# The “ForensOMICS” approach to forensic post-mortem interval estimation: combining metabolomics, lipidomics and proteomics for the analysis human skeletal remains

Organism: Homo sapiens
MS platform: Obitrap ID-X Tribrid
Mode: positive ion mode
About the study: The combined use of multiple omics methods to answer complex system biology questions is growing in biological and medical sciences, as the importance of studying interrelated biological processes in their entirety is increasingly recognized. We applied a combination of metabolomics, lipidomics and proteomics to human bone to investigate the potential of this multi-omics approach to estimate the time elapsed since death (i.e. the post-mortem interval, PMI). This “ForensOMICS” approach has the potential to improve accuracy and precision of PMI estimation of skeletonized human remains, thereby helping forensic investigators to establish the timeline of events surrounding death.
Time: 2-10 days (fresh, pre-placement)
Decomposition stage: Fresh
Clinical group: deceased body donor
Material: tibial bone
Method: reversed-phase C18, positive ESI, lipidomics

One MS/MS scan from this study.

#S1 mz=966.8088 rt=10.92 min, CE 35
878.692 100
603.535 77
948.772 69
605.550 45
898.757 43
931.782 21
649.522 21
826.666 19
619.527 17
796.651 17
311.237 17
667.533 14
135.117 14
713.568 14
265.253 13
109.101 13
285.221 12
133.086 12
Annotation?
Tentative composition C59H109NNaO7+. This ion alone may not settle the call. Estimated probability 0.80.
Peaks:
109.101 C8H13+
135.117 C10H15+
265.253 C18H33O+
285.221 C20H29O+
311.237 C22H31O+
619.527 C37H72NaO5+
713.568 C43H78NaO6+
826.666 C50H91NaO7+•
898.757 C55H103NaO7+•
